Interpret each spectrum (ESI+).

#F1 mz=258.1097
[112.076; 100% [C6H10NO+] / 140.071; 69% [C7H10NO2+] / 86.097; 60% [C5H12N+] / 84.081; 52% [C5H10N+] / 258.110; 40% [C13H17NNaO3+ precursor] / 189.160; 38% / 129.102; 29% / 234.952; 26% / 144.102; 25% [C7H14NO2+] / 70.065; 23% [C4H8N+] / 72.081; 14% [C4H10N+] / 130.086; 11% [C6H12NO2+] / 141.074; 10% / 113.079; 10% / 132.102; 8% [C6H14NO2+] / 239.082; 7% / 120.081; 7% [C8H10N+] / 69.070; 7% [C5H9+]]
Annotation: C13H17NNaO3+; most likely C13H17NO3 as [M+Na]+. No structure assigned. This ion alone may not settle the call. (p = 0.85). RT 213 s.

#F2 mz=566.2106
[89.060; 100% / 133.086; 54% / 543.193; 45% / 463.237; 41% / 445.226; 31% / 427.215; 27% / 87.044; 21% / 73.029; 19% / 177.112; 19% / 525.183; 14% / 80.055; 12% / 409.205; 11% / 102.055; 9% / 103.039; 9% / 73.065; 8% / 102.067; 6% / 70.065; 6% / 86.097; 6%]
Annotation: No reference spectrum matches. No formula scored well. Low-mass fragments fit 103.039 C4H7O3+, 102.055 C4H8NO2+, 89.060 C4H9O2+, 87.044 C4H7O2+, 86.097 C5H12N+, 73.065 C4H9O+, 73.029 C3H5O2+, 70.065 C4H8N+. RT 241 s.

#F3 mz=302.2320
[302.232; 100% [C16H32NO4+ precursor] / 284.221; 44% [C16H30NO3+ (H2O lost)] / 104.071; 23% [C4H10NO2+] / 58.066; 13% [C3H8N+] / 285.225; 3% / 83.086; 3% [C6H11+] / 97.101; 2% [C7H13+] / 69.070; 2% [C5H9+] / 72.081; 2% [C4H10N+]]
Annotation: Tentatively 3-hydroxytetradecanoyl glycine, CCCCCCCCCCCC(O)CC(=O)NCC(=O)O or a related isomer (C16H31NO4, [M+H]+). (p = 0.56). RT 218 s.

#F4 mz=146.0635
[146.063; 100% [C6H12NOS+ precursor] / 72.081; 59% [C4H10N+ (C2H2OS lost)] / 56.965; 28% / 118.065; 20% / 86.096; 17% [C5H12N+ (COS lost)] / 71.049; 13% [C4H7O+ (C2H5NS lost)] / 57.034; 12% [C3H5O+ (C3H7NS lost)] / 128.107; 10% / 100.076; 9% [C5H10NO+ (CH2S lost)] / 122.019; 6% / 99.044; 5% / 84.081; 5% [C5H10N+ (CH2OS lost)] / 84.960; 4% / 72.045; 3% [C3H6NO+ (C3H6S lost)] / 55.055; 3% [C4H7+ (C2H5NOS lost)] / 82.065; 2% [C5H8N+ (CH4OS lost)]]
Annotation: C6H12NOS+; most likely C6H11NOS as [M+H]+. No structure assigned. (p = 0.82). RT 206 s.

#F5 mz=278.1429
[210.081; 100% [C8H12N5S+ (C5H8 lost)] / 278.143; 89% [C13H20N5S+ precursor] / 69.070; 13% [C5H9+]]
Annotation: C13H20N5S+; most likely C13H19N5S as [M+H]+. No structure assigned. (p = 0.81). RT 238 s.

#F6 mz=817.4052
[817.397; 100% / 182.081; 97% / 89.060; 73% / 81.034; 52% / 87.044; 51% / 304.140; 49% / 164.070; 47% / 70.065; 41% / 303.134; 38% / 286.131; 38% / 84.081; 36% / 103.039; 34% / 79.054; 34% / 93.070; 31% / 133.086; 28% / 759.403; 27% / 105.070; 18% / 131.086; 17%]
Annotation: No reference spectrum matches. No formula scored well. Low-mass fragments fit 131.086 C10H11+, 105.070 C8H9+, 103.039 C4H7O3+, 93.070 C7H9+, 89.060 C4H9O2+, 87.044 C4H7O2+, 84.081 C5H10N+, 81.034 C5H5O+, 79.054 C6H7+, 70.065 C4H8N+. RT 205 s.

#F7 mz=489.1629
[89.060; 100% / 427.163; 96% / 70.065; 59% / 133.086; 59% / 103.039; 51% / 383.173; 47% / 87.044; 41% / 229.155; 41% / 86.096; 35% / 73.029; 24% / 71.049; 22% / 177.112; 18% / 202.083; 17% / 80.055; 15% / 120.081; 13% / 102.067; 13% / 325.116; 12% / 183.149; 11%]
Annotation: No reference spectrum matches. Formula candidates: C25H26N2NaO7+ (score 0.09, explains 91%). Low-mass fragments fit 120.081 C8H10N+, 103.039 C4H7O3+, 89.060 C4H9O2+, 87.044 C4H7O2+, 86.096 C5H12N+, 73.029 C3H5O2+, 71.049 C4H7O+, 70.065 C4H8N+. RT 230 s.

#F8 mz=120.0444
[120.044; 100% [C7H6NO+ precursor] / 92.049; 79% [C6H6N+ (CO lost)] / 65.039; 12% [C5H5+ (C2HNO lost)]]
Annotation: Likely 2-Aminobenzoic acid, Nc1ccccc1C(=O)O or a close isomer (C7H7NO2, [M+H-H2O]+). (p = 0.75). RT 207 s.
Ranked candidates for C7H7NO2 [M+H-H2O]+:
  2-Aminobenzoic acid, Nc1ccccc1C(=O)O, p=47%
  none of these, p=53%

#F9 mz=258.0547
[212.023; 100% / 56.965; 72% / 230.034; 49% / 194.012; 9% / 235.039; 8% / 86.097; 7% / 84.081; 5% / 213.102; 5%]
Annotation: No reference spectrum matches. No formula scored well. Low-mass fragments fit 84.081 C5H10N+. RT 208 s.

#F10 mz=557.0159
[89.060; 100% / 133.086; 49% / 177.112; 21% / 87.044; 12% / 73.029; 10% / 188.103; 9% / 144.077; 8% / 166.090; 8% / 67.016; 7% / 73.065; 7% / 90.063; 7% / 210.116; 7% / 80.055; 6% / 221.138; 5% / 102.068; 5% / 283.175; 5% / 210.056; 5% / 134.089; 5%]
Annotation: Reads as inorganic or metal-containing ion. This scan alone may not settle the call. (p = 0.78). RT 241 s.

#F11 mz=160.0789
[160.079; 100% [C7H14NOS+ precursor] / 85.065; 40% [C5H9O+ (C2H5NS lost)] / 57.070; 18% [C4H9+] / 114.091; 12% [C6H12NO+ (CH2S lost)] / 138.034; 10% / 100.076; 9% [C5H10NO+ (C2H4S lost)] / 86.096; 6% [C5H12N+ (C2H2OS lost)] / 125.003; 4% / 97.007; 3% / 142.123; 2% / 106.992; 2% / 113.964; 2% / 72.081; 2% [C4H10N+ (C3H4OS lost)] / 118.123; 2%]
Annotation: Tentative composition C7H14NOS+. (p = 0.73). RT 242 s.

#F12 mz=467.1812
[304.141; 100% [C16H20N2O4+•] / 286.131; 97% [C16H18N2O3+•] / 303.133; 71% [C16H19N2O4+] / 244.120; 63% [C14H16N2O2+•] / 257.128; 52% [C15H17N2O2+] / 258.136; 26% [C15H18N2O2+•] / 387.170; 24% [C24H23N2O3+ (CH4O4 lost)] / 345.160; 17% [C22H21N2O2+] / 285.123; 17% [C16H17N2O3+] / 449.171; 15% [C25H25N2O6+ (H2O lost)] / 89.060; 10% / 305.144; 8% / 287.134; 7% / 405.181; 6% [C24H25N2O4+ (CH2O3 lost)] / 106.065; 6% [C7H8N+] / 259.142; 5% / 133.086; 5% / 245.124; 4%]
Annotation: C25H27N2O7+; most likely C25H26N2O7 as [M+H]+. No structure assigned. (p = 0.76). RT 204 s.

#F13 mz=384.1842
[384.184; 100% [C19H30NO5S+ precursor] / 324.162; 93% [C17H26NO3S+ (C2H4O2 lost)] / 132.011; 92% [C4H6NO2S+] / 338.178; 34% [C18H28NO3S+ (CH2O2 lost)] / 116.071; 32% [C5H10NO2+] / 59.050; 31% [C3H7O+] / 278.157; 20% [C16H24NOS+] / 145.101; 16% [C11H13+] / 119.085; 13% [C9H11+] / 192.032; 13% [C6H10NO4S+] / 89.060; 13% / 86.097; 12% [C5H12N+] / 70.065; 12% [C4H8N+] / 88.039; 11% [C3H6NO2+] / 117.091; 10% [C6H13O2+] / 86.006; 10% [C3H4NS+] / 81.070; 9% [C6H9+] / 93.070; 9% [C7H9+]]
Annotation: Tentative composition C19H30NO5S+. (p = 0.79). RT 223 s.
Ranked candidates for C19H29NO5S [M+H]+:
  CC12CCC3C(C(O)C=C4CC(OS(N)(=O)=O)CCC43C)C1CCC2=O, p=14%
  CC12CCC3C(CC=C4CC(OS(=O)(=O)ON)CCC43C)C1CCC2=O, p=5%
  none of these, p=81%

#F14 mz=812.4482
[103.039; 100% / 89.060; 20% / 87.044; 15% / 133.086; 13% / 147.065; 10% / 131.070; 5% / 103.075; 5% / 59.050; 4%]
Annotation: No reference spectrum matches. No formula scored well. Low-mass fragments fit 103.039 C4H7O3+, 89.060 C4H9O2+, 87.044 C4H7O2+. RT 204 s.

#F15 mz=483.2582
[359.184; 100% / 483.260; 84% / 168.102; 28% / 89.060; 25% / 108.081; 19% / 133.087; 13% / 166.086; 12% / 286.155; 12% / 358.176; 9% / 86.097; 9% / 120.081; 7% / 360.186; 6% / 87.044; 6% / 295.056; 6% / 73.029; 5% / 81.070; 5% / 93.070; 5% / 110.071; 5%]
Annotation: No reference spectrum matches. No formula scored well. Low-mass fragments fit 120.081 C8H10N+, 108.081 C7H10N+, 93.070 C7H9+, 89.060 C4H9O2+, 87.044 C4H7O2+, 86.097 C5H12N+, 81.070 C6H9+, 73.029 C3H5O2+. RT 240 s.

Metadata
Sample origin: Homo sapiens
Mass spectrometer: Q Exactive
Study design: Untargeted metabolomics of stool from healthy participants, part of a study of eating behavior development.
Material: stool
Method: C18 RP-UHPLC, Q Exactive, positive mode
Clinical group: healthy
Extract: ethanol-water (9:1)
Study: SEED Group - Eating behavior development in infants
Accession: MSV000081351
